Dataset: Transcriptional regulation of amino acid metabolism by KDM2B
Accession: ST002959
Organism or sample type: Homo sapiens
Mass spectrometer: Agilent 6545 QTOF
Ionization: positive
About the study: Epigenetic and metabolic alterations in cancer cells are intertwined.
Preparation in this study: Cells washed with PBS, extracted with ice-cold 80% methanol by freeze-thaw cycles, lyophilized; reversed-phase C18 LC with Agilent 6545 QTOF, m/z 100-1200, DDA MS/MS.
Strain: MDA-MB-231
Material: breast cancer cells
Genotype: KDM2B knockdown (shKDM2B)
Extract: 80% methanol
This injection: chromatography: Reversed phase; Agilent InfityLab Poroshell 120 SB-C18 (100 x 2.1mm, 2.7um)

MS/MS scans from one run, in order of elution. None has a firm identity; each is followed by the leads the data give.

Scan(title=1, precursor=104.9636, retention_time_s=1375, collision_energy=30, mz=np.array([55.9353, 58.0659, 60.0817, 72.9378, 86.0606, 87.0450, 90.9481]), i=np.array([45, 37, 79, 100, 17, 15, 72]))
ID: Reads as iron adduct ion (FeCH5O2+).

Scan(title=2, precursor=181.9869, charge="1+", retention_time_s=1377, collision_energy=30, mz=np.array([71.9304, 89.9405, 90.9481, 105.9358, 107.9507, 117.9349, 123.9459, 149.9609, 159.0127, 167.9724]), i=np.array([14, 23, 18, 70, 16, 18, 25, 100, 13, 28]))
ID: Reads as inorganic or metal-containing ion.

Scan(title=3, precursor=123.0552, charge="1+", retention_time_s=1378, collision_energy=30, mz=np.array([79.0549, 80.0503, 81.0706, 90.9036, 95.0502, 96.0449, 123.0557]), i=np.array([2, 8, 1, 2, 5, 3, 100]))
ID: [M+H]+ of C6H6N2O; best candidate, uncertain: Nicotinamide, NC(=O)c1cccnc1. Class: Pyridines and derivatives.
Peaks:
  80.0503 C5H6N+ loss of HNCO
  96.0449 C5H6NO+ loss of HCN
  123.0557 precursor
Chance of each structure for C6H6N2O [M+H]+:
  Nicotinamide, NC(=O)c1cccnc1 0.56
  Isonicotinamide, NC(=O)c1ccncc1 0.05
  other 0.39

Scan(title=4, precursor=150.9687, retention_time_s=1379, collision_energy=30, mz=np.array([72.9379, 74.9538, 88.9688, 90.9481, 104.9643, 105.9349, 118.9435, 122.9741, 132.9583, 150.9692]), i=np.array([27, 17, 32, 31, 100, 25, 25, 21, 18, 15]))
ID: Reads as inorganic or metal-containing ion.

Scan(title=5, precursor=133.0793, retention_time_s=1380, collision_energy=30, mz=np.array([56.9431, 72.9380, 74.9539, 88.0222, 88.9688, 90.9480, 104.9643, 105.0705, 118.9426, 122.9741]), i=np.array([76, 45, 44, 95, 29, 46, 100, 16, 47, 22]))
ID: Best ion formula, uncertain: C5H13N2S+. Much of the strong signal is not assigned to this ion. The spectrum may be mixed.

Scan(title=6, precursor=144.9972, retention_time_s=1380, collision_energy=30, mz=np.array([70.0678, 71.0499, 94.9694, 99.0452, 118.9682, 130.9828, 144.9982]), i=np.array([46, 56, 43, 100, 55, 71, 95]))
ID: Reads as inorganic or metal-containing ion. A better scan would help confirm this.

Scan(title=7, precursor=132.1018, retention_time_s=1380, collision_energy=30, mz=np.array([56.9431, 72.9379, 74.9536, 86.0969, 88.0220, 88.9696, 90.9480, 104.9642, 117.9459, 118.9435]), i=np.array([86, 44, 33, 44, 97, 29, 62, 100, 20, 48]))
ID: Ion formula C6H14NO2+; adduct and structure open. Much of the strong signal is not assigned to this ion.

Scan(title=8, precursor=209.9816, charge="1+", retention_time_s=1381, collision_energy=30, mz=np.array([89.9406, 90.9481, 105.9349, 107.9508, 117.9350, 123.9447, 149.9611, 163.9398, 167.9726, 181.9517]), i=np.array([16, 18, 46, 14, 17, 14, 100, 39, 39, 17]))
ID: Reads as inorganic or metal-containing ion.

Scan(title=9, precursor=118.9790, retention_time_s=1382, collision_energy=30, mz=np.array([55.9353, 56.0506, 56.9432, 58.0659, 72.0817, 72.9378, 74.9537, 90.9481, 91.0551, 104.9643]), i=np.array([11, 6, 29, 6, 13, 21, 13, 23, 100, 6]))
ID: Reads as inorganic or metal-containing ion.

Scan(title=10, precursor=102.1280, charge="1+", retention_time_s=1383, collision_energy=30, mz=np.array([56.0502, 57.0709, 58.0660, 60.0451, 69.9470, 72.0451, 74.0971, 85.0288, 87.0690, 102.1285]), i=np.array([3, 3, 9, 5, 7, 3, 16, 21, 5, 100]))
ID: Ion C6H16N+, likely [M+H]+ of C6H15N; structure open.

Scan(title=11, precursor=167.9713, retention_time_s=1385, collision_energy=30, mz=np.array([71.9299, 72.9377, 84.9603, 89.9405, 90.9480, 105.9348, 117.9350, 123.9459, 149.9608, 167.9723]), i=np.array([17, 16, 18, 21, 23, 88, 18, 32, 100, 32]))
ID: Reads as inorganic or metal-containing ion.

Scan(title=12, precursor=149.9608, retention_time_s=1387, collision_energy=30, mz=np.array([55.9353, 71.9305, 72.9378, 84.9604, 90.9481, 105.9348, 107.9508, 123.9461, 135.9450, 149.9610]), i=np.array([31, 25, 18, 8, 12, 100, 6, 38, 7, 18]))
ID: Reads as inorganic or metal-containing ion.

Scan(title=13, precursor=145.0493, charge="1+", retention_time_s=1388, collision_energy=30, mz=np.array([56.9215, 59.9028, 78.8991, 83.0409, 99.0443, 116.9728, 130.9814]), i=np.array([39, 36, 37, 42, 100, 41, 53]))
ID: Ion formula C6H9O4+; adduct and structure open. Possibly formed in the source. Much of the strong signal is not assigned to this ion.

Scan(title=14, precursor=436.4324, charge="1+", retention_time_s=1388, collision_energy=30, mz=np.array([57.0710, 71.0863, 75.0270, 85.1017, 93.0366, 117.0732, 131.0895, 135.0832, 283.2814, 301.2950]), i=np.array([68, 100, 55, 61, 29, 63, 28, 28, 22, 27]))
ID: By mass alone: 85.1017 C6H13+, 71.0863 C5H11+. Formula: undetermined. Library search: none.

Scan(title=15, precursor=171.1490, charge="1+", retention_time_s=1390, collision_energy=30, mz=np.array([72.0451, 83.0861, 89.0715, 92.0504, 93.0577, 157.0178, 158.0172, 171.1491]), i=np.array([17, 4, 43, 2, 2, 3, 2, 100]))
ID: [M+H]+ of C9H18N2O; best candidate, uncertain: 3-Cyclohexyl-1,1-dimethylurea, CN(C)C(=O)NC1CCCCC1.
Peaks:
  72.0451 C3H6NO+ loss of C6H13N
  83.0861 C6H11+ loss of C3H8N2O
  89.0715 C3H9N2O+ loss of C6H10
  92.0504 C6H6N+ loss of C3H13NO
  171.1491 precursor
Chance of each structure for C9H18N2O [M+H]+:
  3-Cyclohexyl-1,1-dimethylurea, CN(C)C(=O)NC1CCCCC1 0.65
  other 0.35

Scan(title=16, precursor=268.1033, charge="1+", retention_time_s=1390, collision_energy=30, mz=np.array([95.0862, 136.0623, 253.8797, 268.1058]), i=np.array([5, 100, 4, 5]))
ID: [M+H]+ of C10H13N5O4; best candidate, uncertain: Adenosine, Nc1ncnc2c1ncn2C1OC(CO)C(O)C1O.
Peaks:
  95.0862 C7H11+
  136.0623 C5H6N5+
  268.1058 precursor
Chance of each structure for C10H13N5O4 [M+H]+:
  Adenosine, Nc1ncnc2c1ncn2C1OC(CO)C(O)C1O 0.54
  other 0.46

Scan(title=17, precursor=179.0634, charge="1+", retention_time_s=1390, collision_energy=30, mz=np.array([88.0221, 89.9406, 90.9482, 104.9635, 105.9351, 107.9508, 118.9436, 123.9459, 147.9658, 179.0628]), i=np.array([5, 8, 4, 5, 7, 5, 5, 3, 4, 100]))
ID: Reads as inorganic or metal-containing ion.

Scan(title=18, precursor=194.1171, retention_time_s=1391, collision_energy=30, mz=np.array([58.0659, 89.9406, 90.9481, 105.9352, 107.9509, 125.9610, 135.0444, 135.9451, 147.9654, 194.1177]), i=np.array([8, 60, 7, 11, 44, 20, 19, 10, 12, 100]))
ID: Best ion formula, uncertain: C11H16NO2+. Much of the strong signal is not assigned to this ion. The spectrum may be mixed.

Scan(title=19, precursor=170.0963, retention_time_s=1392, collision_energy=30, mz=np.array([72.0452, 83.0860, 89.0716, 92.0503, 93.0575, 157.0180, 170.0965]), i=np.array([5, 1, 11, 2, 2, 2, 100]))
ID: Ion formula C12H12N+; adduct and structure open.

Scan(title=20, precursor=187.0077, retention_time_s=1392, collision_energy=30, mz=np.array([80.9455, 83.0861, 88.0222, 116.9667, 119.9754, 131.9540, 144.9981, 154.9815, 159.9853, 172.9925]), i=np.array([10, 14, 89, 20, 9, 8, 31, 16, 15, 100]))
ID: Neutral losses: C2H2O to 144.9981. Formula: undetermined. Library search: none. The spectrum may be mixed.

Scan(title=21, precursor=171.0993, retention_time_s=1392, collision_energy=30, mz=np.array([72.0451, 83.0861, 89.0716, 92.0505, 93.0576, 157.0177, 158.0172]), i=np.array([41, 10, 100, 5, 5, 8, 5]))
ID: Ion formula C12H12N+; adduct and structure open. The selected precursor is its M+1 isotope peak.

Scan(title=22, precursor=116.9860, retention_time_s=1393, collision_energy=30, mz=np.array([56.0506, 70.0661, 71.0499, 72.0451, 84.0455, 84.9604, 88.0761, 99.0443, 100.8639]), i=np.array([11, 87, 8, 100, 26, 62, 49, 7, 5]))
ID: Neutral losses: CH4O to 84.9604. Formula: undetermined. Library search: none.

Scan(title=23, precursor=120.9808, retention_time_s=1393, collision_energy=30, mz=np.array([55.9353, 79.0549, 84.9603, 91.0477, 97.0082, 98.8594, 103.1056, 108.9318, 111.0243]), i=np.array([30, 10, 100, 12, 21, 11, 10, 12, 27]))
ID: Reads as inorganic or metal-containing ion. A better scan would help confirm this.

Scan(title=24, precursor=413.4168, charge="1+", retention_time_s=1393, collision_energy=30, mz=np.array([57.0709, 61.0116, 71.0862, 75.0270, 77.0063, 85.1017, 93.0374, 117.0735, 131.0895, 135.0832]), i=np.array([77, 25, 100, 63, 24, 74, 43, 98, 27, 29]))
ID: By mass alone: 85.1017 C6H13+, 71.0862 C5H11+. Formula: undetermined. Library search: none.

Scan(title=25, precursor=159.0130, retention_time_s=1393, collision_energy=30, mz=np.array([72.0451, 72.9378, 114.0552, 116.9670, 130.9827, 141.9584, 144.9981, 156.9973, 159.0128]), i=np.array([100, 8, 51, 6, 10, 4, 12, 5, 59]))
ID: Reads as inorganic or metal-containing ion. A better scan would help confirm this.

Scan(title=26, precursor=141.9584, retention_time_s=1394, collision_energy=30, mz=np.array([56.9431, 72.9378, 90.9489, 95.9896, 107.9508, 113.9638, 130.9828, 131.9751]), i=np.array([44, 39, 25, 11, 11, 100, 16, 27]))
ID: Reads as inorganic or metal-containing ion.

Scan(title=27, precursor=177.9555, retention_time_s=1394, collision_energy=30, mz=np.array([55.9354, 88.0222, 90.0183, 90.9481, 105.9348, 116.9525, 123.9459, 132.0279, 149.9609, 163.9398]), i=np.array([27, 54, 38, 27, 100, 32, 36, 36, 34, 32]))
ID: Reads as inorganic or metal-containing ion.

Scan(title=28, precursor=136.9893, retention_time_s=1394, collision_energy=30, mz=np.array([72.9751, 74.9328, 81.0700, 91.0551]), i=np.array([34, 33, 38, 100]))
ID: Reads as inorganic or metal-containing ion. A better scan would help confirm this.

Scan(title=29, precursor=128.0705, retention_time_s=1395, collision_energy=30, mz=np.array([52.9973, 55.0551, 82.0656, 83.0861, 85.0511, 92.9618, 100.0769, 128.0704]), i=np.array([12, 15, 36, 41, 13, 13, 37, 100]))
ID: Ion formula C6H10NO2+; adduct and structure open.
Peaks:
  55.0551 C4H7+ loss of C2H3NO2
  82.0656 C5H8N+ loss of CH2O2
  100.0769 C5H10NO+ loss of CO
  128.0704 precursor
Chance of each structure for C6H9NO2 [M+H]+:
  2-azabicyclo[3.1.0]hexan-1-yl formate, O=COC12CC1CCN2 0.14
  (2-aminocyclopenten-1-yl) formate, NC1=C(OC=O)CCC1 0.04
  4-amino-2,3-dimethyl-2H-furan-5-one, CC1=C(N)C(=O)OC1C 0.04
  other 0.78

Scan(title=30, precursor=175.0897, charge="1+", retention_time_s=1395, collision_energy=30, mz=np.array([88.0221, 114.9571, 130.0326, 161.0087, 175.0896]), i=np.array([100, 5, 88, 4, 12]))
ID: Ion C7H15N2OS+, likely [M+H]+ of C7H14N2OS; structure open.
Peaks:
  88.0221 C3H6NS+ loss of C4H9NO
  130.0326 C5H8NOS+ loss of C2H7N
  175.0896 precursor
Chance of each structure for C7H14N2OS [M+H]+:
  N,N-dimethylmorpholine-4-carbothioamide, CN(C)C(=S)N1CCOCC1 0.36
  other 0.64

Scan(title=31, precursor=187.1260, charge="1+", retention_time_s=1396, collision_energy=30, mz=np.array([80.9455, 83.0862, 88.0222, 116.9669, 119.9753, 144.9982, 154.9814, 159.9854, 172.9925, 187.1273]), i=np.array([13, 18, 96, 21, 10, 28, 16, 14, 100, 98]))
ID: Ion C9H19N2S+, likely [M+H]+ of C9H18N2S; structure open.

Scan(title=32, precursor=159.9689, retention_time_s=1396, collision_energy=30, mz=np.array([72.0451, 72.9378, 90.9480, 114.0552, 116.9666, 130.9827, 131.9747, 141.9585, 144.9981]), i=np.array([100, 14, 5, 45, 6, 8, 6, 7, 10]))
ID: Reads as inorganic or metal-containing ion. A better scan would help confirm this.

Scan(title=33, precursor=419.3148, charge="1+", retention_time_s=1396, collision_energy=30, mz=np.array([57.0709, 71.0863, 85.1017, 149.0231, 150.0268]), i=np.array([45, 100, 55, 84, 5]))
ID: Ion C26H43O4+, likely [M+H]+ of C26H42O4; structure open. The call may need more than this one scan.
Peaks:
  57.0709 C4H9+
  71.0863 C5H11+
  85.1017 C6H13+
  149.0231 C8H5O3+

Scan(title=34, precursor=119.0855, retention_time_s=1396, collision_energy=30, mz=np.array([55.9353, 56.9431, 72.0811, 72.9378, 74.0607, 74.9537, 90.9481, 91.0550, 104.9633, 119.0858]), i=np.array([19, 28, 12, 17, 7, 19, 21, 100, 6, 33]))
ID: Ion formula C9H11+; adduct and structure open. Possibly formed in the source. The spectrum may be mixed.
